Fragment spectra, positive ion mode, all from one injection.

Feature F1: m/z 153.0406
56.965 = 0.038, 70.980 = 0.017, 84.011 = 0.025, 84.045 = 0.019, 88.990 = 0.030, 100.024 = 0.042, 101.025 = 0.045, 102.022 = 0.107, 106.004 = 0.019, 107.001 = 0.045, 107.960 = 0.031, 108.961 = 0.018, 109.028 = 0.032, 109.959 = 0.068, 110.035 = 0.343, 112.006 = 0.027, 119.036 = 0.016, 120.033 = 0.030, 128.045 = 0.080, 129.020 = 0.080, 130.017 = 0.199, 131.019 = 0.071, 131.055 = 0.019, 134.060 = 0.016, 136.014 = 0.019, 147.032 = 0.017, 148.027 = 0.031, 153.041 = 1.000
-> Ion C5H5N4O2+, likely [M+H]+ of C5H4N4O2; structure open. RT 0.4 min.

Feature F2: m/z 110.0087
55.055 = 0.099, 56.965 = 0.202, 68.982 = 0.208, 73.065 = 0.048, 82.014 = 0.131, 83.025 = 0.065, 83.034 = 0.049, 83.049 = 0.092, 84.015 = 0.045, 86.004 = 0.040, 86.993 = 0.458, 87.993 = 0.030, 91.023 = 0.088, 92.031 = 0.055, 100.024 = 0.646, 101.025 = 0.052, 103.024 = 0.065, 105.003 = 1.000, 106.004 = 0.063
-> Likely magnesium adduct ion: MgC3H4NO2+. (p = 0.96). RT 0.4 min.

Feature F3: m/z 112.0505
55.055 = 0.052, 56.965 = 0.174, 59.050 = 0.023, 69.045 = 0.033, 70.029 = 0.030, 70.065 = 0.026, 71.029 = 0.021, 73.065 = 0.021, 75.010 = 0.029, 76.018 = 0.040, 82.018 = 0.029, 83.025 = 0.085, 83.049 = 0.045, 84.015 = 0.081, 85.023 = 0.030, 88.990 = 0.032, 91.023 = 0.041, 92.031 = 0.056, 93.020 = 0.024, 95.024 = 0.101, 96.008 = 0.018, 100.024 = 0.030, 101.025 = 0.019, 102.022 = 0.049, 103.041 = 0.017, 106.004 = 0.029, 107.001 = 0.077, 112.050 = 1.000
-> Ion C4H6N3O+, likely [M+H]+ of C4H5N3O; structure open. RT 0.3 min.

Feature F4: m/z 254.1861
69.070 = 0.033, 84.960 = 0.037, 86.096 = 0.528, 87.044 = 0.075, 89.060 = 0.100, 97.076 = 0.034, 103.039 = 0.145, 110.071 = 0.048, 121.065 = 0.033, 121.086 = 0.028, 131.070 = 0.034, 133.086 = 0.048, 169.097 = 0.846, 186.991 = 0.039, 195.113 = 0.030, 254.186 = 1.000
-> Tentative composition C13H24N3O2+. (p = 0.57). RT 0.4 min.
Assigned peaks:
86.096 C5H12N+
87.044 C4H7O2+
97.076 C5H9N2+
110.071 C5H8N3+
169.097 C8H13N2O2+ (C5H11N lost)
254.186 C13H24N3O2+ precursor

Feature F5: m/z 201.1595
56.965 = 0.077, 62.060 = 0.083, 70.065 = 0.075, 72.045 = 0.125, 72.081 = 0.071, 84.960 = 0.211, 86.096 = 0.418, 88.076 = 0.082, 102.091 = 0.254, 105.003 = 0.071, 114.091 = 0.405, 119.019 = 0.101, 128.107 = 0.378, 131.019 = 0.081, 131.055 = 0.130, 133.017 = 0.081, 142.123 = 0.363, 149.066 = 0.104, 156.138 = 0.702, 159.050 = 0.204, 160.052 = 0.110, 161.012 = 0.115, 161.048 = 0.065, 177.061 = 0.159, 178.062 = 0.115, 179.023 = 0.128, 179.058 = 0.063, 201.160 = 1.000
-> Ion C10H21N2O2+, likely [M+H]+ of C10H20N2O2; structure open. (p = 0.77). RT 0.4 min.
Assigned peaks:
62.060 C2H8NO+
70.065 C4H8N+
72.045 C3H6NO+
72.081 C4H10N+
86.096 C5H12N+
88.076 C4H10NO+
102.091 C5H12NO+ (C5H9NO lost)
114.091 C6H12NO+ (C4H9NO lost)
128.107 C7H14NO+ (C3H7NO lost)
142.123 C8H16NO+ (C2H5NO lost)
156.138 C9H18NO+ (CH3NO lost)
201.160 C10H21N2O2+ precursor

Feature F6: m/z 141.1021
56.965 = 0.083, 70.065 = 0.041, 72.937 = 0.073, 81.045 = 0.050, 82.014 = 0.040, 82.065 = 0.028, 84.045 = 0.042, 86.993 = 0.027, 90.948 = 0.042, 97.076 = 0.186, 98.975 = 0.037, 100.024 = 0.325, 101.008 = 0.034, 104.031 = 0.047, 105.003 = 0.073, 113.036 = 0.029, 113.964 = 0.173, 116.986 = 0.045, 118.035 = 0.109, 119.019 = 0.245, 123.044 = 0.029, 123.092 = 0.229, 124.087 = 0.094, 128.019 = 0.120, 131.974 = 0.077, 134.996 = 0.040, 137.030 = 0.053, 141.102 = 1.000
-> Ion C7H13N2O+, likely [M+H]+ of C7H12N2O; structure open. RT 0.4 min.

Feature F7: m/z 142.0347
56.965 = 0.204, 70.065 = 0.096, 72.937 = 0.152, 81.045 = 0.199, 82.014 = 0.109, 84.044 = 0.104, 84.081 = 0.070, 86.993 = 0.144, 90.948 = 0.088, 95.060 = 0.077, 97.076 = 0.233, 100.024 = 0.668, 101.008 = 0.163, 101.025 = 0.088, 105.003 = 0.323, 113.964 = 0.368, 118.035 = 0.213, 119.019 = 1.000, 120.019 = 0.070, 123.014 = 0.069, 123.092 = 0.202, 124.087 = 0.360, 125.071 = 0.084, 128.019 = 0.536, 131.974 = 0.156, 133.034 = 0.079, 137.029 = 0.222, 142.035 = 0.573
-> Likely magnesium adduct ion: MgC4H8NO3+. (p = 0.70). RT 0.4 min.

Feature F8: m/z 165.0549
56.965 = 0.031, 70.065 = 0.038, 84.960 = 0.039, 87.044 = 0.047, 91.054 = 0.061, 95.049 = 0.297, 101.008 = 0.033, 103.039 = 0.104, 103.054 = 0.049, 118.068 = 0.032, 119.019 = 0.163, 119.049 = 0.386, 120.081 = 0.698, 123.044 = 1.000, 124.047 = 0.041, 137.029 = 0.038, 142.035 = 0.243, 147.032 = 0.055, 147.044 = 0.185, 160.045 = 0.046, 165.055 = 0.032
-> Neutral losses: H2O to 147.044, C2H2O to 123.044, CH2O2 to 119.049. Small ions: 123.044 C7H7O2+, 95.049 C6H7O+, 91.054 C7H7+. No formula scored well. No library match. RT 0.4 min.

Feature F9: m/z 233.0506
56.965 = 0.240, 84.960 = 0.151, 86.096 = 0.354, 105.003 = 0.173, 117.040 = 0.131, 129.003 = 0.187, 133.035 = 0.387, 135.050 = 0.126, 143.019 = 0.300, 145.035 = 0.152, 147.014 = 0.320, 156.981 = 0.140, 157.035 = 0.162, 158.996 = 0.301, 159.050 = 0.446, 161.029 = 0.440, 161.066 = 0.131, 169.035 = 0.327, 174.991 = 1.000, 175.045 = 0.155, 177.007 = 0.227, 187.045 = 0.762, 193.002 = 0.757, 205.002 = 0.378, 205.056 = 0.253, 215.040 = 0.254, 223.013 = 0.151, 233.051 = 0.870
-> Neutral losses: H2O to 215.040, CH2O2 to 187.045, CH2O2 + H2O to 169.035, C2H2O3 to 159.050. No formula scored well. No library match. RT 0.4 min.

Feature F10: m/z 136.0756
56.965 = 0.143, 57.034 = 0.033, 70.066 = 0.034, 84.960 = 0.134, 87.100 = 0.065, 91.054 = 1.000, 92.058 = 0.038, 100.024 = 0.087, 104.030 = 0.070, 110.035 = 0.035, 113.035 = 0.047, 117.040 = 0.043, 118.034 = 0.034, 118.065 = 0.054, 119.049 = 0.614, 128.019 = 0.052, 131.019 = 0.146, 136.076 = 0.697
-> Ion formula C8H10NO+; adduct and structure open. A better scan would help confirm this. (p = 0.98). RT 0.4 min.
Assigned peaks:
91.054 C7H7+ (CH3NO lost)
118.065 C8H8N+ (H2O lost)
119.049 C8H7O+ (NH3 lost)
136.076 C8H10NO+ precursor

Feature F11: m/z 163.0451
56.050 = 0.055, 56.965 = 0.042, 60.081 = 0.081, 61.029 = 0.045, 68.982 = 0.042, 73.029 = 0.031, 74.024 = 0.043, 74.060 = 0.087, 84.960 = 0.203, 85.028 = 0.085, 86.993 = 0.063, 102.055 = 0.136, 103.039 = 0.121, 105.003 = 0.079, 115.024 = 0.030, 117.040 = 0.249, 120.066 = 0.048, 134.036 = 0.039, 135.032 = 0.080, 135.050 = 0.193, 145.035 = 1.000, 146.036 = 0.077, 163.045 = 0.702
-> Neutral losses: H2O to 145.035, CO to 135.050, CH2O2 to 117.040. No formula scored well. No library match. RT 0.3 min.

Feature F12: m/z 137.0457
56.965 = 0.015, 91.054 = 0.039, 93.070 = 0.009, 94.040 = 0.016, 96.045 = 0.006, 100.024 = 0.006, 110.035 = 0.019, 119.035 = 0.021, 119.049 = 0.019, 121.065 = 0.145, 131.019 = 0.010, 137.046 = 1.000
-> Ion formula C5H5N4O+; adduct and structure open. RT 0.4 min.

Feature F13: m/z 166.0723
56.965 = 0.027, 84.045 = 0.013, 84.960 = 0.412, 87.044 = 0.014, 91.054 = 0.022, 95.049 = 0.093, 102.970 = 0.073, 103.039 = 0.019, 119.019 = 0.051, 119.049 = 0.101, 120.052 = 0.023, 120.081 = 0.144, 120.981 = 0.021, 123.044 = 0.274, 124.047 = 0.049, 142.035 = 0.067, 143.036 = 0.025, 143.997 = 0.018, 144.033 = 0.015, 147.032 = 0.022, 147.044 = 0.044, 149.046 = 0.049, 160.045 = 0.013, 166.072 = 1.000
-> Ion C6H8N5O+, likely [M+H]+ of C6H7N5O; structure open. RT 0.4 min.

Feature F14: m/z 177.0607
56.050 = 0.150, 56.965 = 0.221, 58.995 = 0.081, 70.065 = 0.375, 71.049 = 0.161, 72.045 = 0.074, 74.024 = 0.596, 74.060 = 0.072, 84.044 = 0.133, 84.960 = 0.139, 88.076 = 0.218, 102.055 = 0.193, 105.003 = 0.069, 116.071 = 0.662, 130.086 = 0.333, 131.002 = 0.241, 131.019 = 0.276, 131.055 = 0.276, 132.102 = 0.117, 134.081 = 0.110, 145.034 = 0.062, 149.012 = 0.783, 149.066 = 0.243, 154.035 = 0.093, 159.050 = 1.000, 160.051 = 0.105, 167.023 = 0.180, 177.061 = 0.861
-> Neutral losses: H2O to 159.050, CO to 149.066, CH2O2 to 131.055, C2H6O to 131.019. Small ions: 74.024 C2H4NO2+. No formula scored well. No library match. RT 0.4 min.

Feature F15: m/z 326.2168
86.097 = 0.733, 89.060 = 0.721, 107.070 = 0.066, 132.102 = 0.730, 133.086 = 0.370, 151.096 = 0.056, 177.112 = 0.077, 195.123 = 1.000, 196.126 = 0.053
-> Tentative composition C14H32NO7+. This ion alone may not settle the call. (p = 0.88). RT 0.4 min.
Assigned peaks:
86.097 C5H12N+
89.060 C4H9O2+
107.070 C4H11O3+
132.102 C6H14NO2+
151.096 C6H15O4+
177.112 C8H17O4+
195.123 C8H19O5+

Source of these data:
Source: Homo sapiens
MS platform: Q Exactive
Study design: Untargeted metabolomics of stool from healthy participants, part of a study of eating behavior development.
Material: stool
Clinical group: healthy
Method: C18 RP-UHPLC, Q Exactive, positive mode
Extract: ethanol-water (9:1)
Project: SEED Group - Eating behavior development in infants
